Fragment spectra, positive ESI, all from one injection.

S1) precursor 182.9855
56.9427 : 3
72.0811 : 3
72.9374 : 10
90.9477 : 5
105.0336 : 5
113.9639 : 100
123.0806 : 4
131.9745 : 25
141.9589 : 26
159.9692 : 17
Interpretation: Likely inorganic or metal-containing ion. Retention time: 4.8 min.

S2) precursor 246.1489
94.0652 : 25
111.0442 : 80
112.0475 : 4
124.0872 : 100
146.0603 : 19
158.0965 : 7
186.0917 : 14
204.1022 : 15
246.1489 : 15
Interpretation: Likely formula C15H19NO2 ([M+H]+, ion C15H20NO2+). This scan alone may not settle the call. Retention time: 4.8 min.
Peak formulas, by exact mass: 94.0652: C6H8N+ | 111.0442: C6H7O2+ | 146.0603: C9H8NO+ | 158.0965: C11H12N+ | 186.0917: C12H12NO+ | 204.1022: C12H14NO2+ | 246.1489: C15H20NO2+ precursor

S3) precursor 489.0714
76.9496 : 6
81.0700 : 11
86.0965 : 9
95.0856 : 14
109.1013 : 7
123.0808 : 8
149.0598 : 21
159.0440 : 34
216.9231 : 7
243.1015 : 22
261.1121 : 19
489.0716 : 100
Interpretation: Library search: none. Formula candidates: C20H17N4O9S+ (score 0.25, explains 87%). Low-mass fragments fit 123.0808 C8H11O+, 109.1013 C8H13+, 95.0856 C7H11+, 86.0965 C5H12N+, 81.0700 C6H9+. Retention time: 4.9 min.

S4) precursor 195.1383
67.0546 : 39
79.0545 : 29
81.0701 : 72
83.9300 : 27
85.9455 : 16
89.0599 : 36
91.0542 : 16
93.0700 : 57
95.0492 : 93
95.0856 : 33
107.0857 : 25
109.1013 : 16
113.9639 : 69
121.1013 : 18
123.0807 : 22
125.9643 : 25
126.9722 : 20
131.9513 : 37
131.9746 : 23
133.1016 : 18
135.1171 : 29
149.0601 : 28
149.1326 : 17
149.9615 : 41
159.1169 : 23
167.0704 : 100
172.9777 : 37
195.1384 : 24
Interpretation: Likely formula C12H18O2 ([M+H]+, ion C12H19O2+). Retention time: 4.9 min.
Peak formulas, by exact mass: 67.0546: C5H7+ | 79.0545: C6H7+ | 81.0701: C6H9+ | 91.0542: C7H7+ | 93.0700: C7H9+ | 95.0492: C6H7O+ | 95.0856: C7H11+ | 107.0857: C8H11+ | 109.1013: C8H13+ | 121.1013: C9H13+ | 123.0807: C8H11O+ | 133.1016: C10H13+ | 135.1171: C10H15+ | 149.1326: C11H17+ | 159.1169: C12H15+ | 195.1384: C12H19O2+ precursor

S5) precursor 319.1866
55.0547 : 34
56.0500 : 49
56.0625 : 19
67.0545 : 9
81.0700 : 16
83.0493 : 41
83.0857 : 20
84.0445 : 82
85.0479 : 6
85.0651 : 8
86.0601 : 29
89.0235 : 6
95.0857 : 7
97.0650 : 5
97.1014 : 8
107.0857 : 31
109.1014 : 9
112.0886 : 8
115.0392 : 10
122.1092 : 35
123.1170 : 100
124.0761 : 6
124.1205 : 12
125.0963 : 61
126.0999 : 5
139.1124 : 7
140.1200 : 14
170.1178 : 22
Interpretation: Likely formula C14H23NO6 ([M+NH4]+, ion C14H27N2O6+). Class: Fatty Acyls. This ion alone may not settle the call. Retention time: 4.9 min.
Peak formulas, by exact mass: 55.0547: C4H7+ | 56.0500: C3H6N+ | 67.0545: C5H7+ | 81.0700: C6H9+ | 83.0493: C5H7O+ | 83.0857: C6H11+ | 84.0445: C4H6NO+ | 85.0651: C5H9O+ | 86.0601: C4H8NO+ | 89.0235: C3H5O3+ | 95.0857: C7H11+ | 97.0650: C6H9O+ | 97.1014: C7H13+ | 107.0857: C8H11+ | 109.1014: C8H13+ | 115.0392: C5H7O3+ | 123.1170: C9H15+ | 124.0761: C7H10NO+ | 125.0963: C8H13O+ | 139.1124: C9H15O+ | 170.1178: C9H16NO2+

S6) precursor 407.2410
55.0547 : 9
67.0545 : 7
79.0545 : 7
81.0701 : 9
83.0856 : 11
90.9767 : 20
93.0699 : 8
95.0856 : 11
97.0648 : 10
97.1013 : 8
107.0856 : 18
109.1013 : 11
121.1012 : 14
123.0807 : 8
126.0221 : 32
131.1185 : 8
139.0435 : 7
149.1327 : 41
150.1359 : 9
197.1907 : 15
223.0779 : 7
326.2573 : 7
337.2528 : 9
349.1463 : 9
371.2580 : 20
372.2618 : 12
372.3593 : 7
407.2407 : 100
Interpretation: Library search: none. No confident formula. Low-mass fragments fit 149.1327 C11H17+, 131.1185 C6H15N2O+, 123.0807 C8H11O+, 121.1012 C9H13+, 109.1013 C8H13+, 107.0856 C8H11+, 97.1013 C7H13+, 97.0648 C6H9O+, 95.0856 C7H11+, 93.0699 C7H9+, 83.0856 C6H11+, 81.0701 C6H9+, 79.0545 C6H7+, 67.0545 C5H7+, 55.0547 C4H7+. Retention time: 4.9 min.

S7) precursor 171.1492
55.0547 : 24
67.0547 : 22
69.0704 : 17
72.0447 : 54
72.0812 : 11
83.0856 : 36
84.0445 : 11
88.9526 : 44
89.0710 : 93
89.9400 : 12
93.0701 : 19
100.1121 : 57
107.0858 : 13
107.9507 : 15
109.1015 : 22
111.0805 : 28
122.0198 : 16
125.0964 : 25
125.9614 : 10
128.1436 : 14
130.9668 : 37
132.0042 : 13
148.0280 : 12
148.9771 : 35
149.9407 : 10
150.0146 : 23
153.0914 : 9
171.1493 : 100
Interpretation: Likely formula C9H18N2O ([M+H]+, ion C9H19N2O+). Retention time: 4.9 min.
Peak formulas, by exact mass: 55.0547: C4H7+ | 67.0547: C5H7+ | 69.0704: C5H9+ | 72.0447: C3H6NO+ | 72.0812: C4H10N+ | 83.0856: C6H11+ | 84.0445: C4H6NO+ | 89.0710: C3H9N2O+ | 93.0701: C7H9+ | 100.1121: C6H14N+ | 107.0858: C8H11+ | 109.1015: C8H13+ | 111.0805: C7H11O+ | 125.0964: C8H13O+ | 128.1436: C8H18N+ | 171.1493: C9H19N2O+ precursor

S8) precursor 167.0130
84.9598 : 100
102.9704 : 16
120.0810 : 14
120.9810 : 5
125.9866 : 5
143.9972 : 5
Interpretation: Reads as calcium adduct ion (CaC5H7N2O2+). Retention time: 4.9 min.

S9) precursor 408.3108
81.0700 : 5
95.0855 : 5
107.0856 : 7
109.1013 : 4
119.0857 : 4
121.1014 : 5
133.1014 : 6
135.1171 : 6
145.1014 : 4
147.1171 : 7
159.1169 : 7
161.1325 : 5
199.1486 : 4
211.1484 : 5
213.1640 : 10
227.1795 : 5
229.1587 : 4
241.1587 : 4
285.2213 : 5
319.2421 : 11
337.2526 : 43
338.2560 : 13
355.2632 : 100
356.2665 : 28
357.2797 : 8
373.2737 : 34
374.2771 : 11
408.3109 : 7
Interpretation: Tentatively 7alpha-hydroxy-3-oxo-5beta-cholan-24-oate, CC(CCC(=O)O)C1CCC2C3C(O)CC4CC(=O)CCC4(C)C3CCC12C or a related isomer (C24H38O4, [M+NH4]+). Class: Steroids and steroid derivatives. Retention time: 5.0 min.
Peak formulas, by exact mass: 81.0700: C6H9+ | 95.0855: C7H11+ | 107.0856: C8H11+ | 121.1014: C9H13+ | 133.1014: C10H13+ | 135.1171: C10H15+ | 145.1014: C11H13+ | 147.1171: C11H15+ | 159.1169: C12H15+ | 161.1325: C12H17+ | 199.1486: C15H19+ | 211.1484: C16H19+ | 213.1640: C16H21+ | 319.2421: C24H31+ | 337.2526: C24H33O+ | 355.2632: C24H35O2+ | 373.2737: C24H37O3+ | 408.3109: C24H42NO4+ precursor
Structure candidates for C24H38O4 [M+NH4]+, most likely first: 7alpha-hydroxy-3-oxo-5beta-cholan-24-oate, CC(CCC(=O)O)C1CCC2C3C(O)CC4CC(=O)CCC4(C)C3CCC12C 0.42 | 12alpha-hydroxy-3-oxo-5beta-cholan-24-oate, CC(CCC(=O)O)C1CCC2C3CCC4CC(=O)CCC4(C)C3CC(O)C12C 0.24 | 3beta-Hydroxy-11-oxo-5beta-cholan-24-oic Acid, CC(CCC(=O)O)C1CCC2C3CCC4CC(O)CCC4(C)C3C(=O)CC12C 0.06 | CC(CCC(=O)O)C1CCC2C3CC(=O)C4CC(O)CCC4(C)C3CCC12C 0.05 | other 0.23

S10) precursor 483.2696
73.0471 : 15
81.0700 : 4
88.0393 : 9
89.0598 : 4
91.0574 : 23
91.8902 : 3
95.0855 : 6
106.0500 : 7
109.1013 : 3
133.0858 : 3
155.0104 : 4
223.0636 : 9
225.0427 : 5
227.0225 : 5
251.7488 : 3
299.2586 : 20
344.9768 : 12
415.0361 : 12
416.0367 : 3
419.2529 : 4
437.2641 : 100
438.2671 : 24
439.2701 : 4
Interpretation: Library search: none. Formula candidates: C24H39N2O8+ (score 0.51, explains 58%). Assuming C24H39N2O8+: fragments: 437.2641 C23H37N2O6+, 299.2586 C18H35O3+, 106.0500 C3H8NO3+, 95.0855 C7H11+, 88.0393 C3H6NO2+, 81.0700 C6H9+. Neutral losses: CH2O2 to 437.2641. Retention time: 5.0 min.

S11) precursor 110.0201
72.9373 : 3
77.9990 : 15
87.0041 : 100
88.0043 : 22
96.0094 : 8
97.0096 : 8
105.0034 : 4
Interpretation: Reads as magnesium adduct ion (MgC2H4N3O+). Retention time: 5.0 min.

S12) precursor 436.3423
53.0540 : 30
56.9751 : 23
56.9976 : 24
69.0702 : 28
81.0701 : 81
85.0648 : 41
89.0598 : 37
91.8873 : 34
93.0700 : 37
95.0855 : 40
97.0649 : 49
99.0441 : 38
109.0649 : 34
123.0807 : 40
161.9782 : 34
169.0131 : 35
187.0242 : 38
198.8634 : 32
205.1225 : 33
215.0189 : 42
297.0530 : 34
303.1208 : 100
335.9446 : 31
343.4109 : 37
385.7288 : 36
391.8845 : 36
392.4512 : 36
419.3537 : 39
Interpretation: Best ion formula, uncertain: C26H46NO4+. Retention time: 5.0 min.

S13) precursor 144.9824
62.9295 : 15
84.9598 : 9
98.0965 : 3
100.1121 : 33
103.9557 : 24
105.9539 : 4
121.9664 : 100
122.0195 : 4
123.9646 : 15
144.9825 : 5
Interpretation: Likely inorganic or metal-containing ion. This scan alone may not settle the call. Retention time: 5.0 min.

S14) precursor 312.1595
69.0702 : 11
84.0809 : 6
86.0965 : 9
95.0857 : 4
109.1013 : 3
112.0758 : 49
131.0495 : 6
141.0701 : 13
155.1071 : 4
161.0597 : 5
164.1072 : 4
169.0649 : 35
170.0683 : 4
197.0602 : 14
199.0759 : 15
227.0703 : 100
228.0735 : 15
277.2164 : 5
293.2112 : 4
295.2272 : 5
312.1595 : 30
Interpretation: [M+H]+ of C19H21NO3, probably Piperettine, O=C(C=CC=CC=Cc1ccc2c(c1)OCO2)N1CCCCC1. Class: Benzodioxoles. Retention time: 5.0 min.
Peak formulas, by exact mass: 69.0702: C5H9+ | 84.0809: C5H10N+ tetrahydropyridinium (piperidine type) | 86.0965: C5H12N+ (*N1CCCCC1) | 95.0857: C7H11+ | 112.0758: C6H10NO+ (*C(=O)N1CCCCC1) | 131.0495: C9H7O+ | 141.0701: C11H9+ | 161.0597: C10H9O2+ | 164.1072: C10H14NO+ (*C=CC=CC(=O)N1CCCCC1) | 169.0649: C12H9O+ | 197.0602: C13H9O2+ | 199.0759: C13H11O2+ (*C=CC=CC=Cc1ccc2c(c1)OCO2) | 227.0703: C14H11O3+ (*C(=O)C=CC=CC=Cc1ccc2c(c1)OCO2) | 312.1595: C19H22NO3+ precursor
Structure candidates for C19H21NO3 [M+H]+, most likely first: Piperettine, O=C(C=CC=CC=Cc1ccc2c(c1)OCO2)N1CCCCC1 0.71 | other 0.29

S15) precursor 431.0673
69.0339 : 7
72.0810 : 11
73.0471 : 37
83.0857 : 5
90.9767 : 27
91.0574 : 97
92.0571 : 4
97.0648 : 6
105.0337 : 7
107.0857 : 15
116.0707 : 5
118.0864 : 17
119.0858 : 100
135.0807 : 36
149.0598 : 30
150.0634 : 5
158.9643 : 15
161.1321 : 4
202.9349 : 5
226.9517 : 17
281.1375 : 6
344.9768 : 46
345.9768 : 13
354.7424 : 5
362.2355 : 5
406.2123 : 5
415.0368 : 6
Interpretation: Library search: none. No confident formula. Low-mass fragments fit 135.0807 C9H11O+, 119.0858 C9H11+, 118.0864 C5H12NO2+, 107.0857 C8H11+, 97.0648 C6H9O+, 83.0857 C6H11+, 72.0810 C4H10N+, 69.0339 C4H5O+. Retention time: 5.0 min.
